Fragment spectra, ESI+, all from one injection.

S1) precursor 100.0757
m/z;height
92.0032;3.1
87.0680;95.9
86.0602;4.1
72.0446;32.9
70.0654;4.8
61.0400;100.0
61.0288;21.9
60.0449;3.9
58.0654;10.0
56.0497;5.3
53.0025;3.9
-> Composition C5H10NO+; not identified further. Confidence 0.90. It comes off at 1662 s. Collision energy 53.
Annotated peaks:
m/z 56.0497 C3H6N+
m/z 58.0654 C3H8N+
m/z 70.0654 C4H8N+
m/z 72.0446 C3H6NO+
m/z 86.0602 C4H8NO+

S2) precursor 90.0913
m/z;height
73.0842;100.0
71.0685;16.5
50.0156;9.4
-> Composition C4H12NO+; not identified further. Much of the strong signal is not assigned to this ion. It comes off at 1656 s. Collision energy 53.

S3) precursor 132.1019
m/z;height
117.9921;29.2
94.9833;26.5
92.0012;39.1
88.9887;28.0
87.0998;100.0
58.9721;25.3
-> Composition C6H14NO2+; not identified further. Much of the strong signal is not assigned to this ion. It comes off at 1627 s. Collision energy 53.

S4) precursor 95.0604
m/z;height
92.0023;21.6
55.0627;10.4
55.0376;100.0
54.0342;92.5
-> Composition C5H7N2+; not identified further. Much of the strong signal is not assigned to this ion. It comes off at 1601 s. Collision energy 53.

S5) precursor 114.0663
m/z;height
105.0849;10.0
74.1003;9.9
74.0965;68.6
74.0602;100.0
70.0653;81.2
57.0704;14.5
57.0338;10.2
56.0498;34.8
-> Likely formula C4H7N3O ([M+H]+, ion C4H8N3O+). It comes off at 1610 s. Collision energy 53.

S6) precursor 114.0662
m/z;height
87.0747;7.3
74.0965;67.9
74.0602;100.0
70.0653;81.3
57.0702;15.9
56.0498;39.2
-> Composition C4H8N3O+; not identified further. This scan alone may not settle the call. It comes off at 1655 s. Collision energy 53.

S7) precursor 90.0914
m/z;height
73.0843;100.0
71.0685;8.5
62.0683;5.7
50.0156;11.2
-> Composition C4H12NO+; not identified further. Much of the strong signal is not assigned to this ion. It comes off at 1633 s. Collision energy 53.

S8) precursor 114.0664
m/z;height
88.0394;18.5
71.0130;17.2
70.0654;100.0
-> Likely formula C4H7N3O ([M+H]+, ion C4H8N3O+). It comes off at 1617 s. Collision energy 53.

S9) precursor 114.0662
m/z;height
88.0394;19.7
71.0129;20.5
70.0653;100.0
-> Likely formula C4H7N3O ([M+H]+, ion C4H8N3O+). It comes off at 1639 s. Collision energy 53.

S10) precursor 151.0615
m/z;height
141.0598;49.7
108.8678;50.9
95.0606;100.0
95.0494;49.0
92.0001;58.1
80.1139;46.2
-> Ion formula probably C6H7N4O+. It comes off at 1611 s. Collision energy 53.

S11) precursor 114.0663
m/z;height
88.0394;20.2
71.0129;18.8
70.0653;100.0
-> Likely formula C4H7N3O ([M+H]+, ion C4H8N3O+). It comes off at 1662 s. Collision energy 53.

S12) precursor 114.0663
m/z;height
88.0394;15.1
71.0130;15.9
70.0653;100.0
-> Likely formula C4H7N3O ([M+H]+, ion C4H8N3O+). It comes off at 1594 s. Collision energy 53.

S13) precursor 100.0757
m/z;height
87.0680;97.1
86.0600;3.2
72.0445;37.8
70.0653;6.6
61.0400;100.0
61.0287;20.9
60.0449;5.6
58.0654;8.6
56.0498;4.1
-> Composition C5H10NO+; not identified further. Confidence 0.90. It comes off at 1639 s. Collision energy 53.
Annotated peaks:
m/z 56.0498 C3H6N+
m/z 58.0654 C3H8N+
m/z 60.0449 C2H6NO+
m/z 70.0653 C4H8N+
m/z 72.0445 C3H6NO+

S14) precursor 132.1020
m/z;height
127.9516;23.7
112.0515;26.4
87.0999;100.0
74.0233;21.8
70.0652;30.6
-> Likely formula C6H13NO2 ([M+H]+, ion C6H14NO2+). Much of the strong signal is not assigned to this ion. It comes off at 1604 s. Collision energy 53.

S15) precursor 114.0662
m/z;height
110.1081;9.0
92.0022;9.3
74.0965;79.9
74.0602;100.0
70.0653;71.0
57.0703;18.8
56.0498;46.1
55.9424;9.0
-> Composition C4H8N3O+; not identified further. This scan alone may not settle the call. It comes off at 1633 s. Collision energy 53.

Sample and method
MS platform: Thermo Q Exactive Orbitrap
Run details: run type: pooled QC; treatment group: Quality Control; sample source: Quality Control; material: Duodenum
Study: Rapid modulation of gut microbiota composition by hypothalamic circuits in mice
